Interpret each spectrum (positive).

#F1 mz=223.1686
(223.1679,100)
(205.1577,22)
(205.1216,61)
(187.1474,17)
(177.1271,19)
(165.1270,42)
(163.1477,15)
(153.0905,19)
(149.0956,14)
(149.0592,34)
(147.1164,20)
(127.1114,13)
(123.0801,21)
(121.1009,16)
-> Ion C14H23O2+, likely [M+H]+ of C14H22O2; structure open. Eluted at 6.0 min.
Annotated peaks: m/z 121.1009 C9H13+; m/z 123.0801 C8H11O+; m/z 127.1114 C8H15O+ loss of C6H8O; m/z 147.1164 C11H15+ loss of C3H8O2; m/z 149.0956 C10H13O+ loss of C4H10O; m/z 153.0905 C9H13O2+ loss of C5H10; m/z 163.1477 C12H19+ loss of C2H4O2; m/z 165.1270 C11H17O+ loss of C3H6O; m/z 177.1271 C12H17O+ loss of C2H6O; m/z 187.1474 C14H19+ loss of 2 H2O; m/z 205.1577 C14H21O+ loss of H2O; m/z 223.1679 C14H23O2+ precursor

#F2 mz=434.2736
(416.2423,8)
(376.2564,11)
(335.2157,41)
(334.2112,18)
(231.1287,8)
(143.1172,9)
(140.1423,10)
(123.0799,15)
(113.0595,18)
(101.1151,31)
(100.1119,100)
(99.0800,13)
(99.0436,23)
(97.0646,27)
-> By mass alone: 140.1423 C9H18N+, 100.1119 C6H14N+. Eluted at 6.1 min.

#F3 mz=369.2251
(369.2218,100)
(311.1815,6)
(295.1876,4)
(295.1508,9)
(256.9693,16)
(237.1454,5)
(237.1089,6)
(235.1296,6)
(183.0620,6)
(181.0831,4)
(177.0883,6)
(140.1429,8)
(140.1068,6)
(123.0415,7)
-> By mass alone: 140.1429 C9H18N+. Eluted at 6.1 min.

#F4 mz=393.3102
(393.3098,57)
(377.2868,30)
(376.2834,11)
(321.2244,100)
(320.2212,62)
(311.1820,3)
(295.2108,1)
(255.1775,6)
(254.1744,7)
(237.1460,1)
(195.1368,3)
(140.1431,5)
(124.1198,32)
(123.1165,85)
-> Tentative composition C23H41N2O3+. Eluted at 6.1 min.

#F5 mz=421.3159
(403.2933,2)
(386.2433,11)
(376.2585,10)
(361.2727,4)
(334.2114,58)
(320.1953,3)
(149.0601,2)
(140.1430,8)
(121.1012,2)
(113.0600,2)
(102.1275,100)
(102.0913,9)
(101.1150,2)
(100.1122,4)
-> Candidate ion formulas, none certain: C23H41N4O3+ (75% of fragment height). By mass alone: 140.1430 C9H18N+, 102.1275 C6H16N+. Eluted at 6.2 min.

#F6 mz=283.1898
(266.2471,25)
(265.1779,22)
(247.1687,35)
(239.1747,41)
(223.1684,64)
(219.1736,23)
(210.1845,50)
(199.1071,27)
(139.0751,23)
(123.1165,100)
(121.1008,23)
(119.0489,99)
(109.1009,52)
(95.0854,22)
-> Ion C16H27O4+, likely [M+H]+ of C16H26O4; structure open. Eluted at 6.2 min.
Annotated peaks: m/z 95.0854 C7H11+; m/z 109.1009 C8H13+; m/z 119.0489 C8H7O+; m/z 121.1008 C9H13+; m/z 123.1165 C9H15+; m/z 139.0751 C8H11O2+; m/z 219.1736 C15H23O+ loss of CH2O2 + H2O; m/z 223.1684 C14H23O2+ loss of C2H4O2; m/z 247.1687 C16H23O2+ loss of 2 H2O; m/z 265.1779 C16H25O3+ loss of H2O

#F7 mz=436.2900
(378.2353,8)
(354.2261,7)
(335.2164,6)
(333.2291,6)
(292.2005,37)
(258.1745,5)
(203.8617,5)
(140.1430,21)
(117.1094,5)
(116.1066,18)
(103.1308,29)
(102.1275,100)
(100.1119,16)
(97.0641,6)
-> By mass alone: 140.1430 C9H18N+, 102.1275 C6H16N+, 100.1119 C6H14N+. Eluted at 6.2 min.

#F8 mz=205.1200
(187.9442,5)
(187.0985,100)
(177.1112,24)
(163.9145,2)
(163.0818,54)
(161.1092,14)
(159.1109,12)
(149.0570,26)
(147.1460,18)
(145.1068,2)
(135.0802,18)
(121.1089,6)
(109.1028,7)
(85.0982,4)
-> The ion is C13H17O2+. This scan alone may not settle the call. Some main peaks are unassigned, so the spectrum may be mixed. Eluted at 6.3 min.

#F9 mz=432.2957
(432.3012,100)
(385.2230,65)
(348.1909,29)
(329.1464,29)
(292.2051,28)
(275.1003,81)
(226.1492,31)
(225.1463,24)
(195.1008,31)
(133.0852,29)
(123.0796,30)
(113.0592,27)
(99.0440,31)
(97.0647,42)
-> No annotation. Eluted at 6.3 min.

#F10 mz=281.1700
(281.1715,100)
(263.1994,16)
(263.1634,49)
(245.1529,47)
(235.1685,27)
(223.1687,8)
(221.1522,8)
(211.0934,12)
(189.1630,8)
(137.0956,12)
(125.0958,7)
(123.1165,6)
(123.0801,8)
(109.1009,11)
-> By mass alone: 123.1165 C9H15+. Eluted at 6.3 min.

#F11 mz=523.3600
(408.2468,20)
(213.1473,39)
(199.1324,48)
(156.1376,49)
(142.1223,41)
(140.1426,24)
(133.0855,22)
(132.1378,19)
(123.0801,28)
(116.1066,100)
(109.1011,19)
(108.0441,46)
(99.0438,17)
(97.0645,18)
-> By mass alone: 140.1426 C9H18N+, 132.1378 C7H18NO+, 109.1011 C8H13+. Eluted at 6.4 min.

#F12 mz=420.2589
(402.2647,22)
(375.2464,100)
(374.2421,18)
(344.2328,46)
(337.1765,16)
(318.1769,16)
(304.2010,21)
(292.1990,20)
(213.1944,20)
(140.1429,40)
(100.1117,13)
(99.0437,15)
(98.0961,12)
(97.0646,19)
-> By mass alone: 140.1429 C9H18N+, 100.1117 C6H14N+, 98.0961 C6H12N+. Eluted at 6.4 min.

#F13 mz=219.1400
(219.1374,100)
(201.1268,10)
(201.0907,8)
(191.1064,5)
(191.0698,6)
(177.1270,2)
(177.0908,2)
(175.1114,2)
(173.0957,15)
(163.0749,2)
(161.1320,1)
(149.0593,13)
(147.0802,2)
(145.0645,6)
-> Not annotated. Eluted at 6.4 min.

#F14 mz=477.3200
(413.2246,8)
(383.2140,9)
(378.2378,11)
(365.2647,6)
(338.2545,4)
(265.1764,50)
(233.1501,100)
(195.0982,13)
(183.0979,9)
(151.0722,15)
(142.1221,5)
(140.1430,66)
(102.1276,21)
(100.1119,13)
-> By mass alone: 140.1430 C9H18N+, 102.1276 C6H16N+, 100.1119 C6H14N+. Eluted at 6.5 min.

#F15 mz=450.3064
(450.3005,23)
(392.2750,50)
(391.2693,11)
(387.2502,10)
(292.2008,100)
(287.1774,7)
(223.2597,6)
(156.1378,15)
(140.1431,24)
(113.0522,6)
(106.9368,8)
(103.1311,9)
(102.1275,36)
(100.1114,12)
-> By mass alone: 140.1431 C9H18N+, 102.1275 C6H16N+, 100.1114 C6H14N+. Eluted at 6.5 min.

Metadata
Organism or sample type: Homo sapiens
MS platform: LTQ Orbitrap Velos
Sample metadata: treatment: mock infection; method: lipidomics LC-MS/MS positive mode, HSS T3 column, LTQ Orbitrap Velos; material: primary human airway epithelial cells; time: 0 h
Data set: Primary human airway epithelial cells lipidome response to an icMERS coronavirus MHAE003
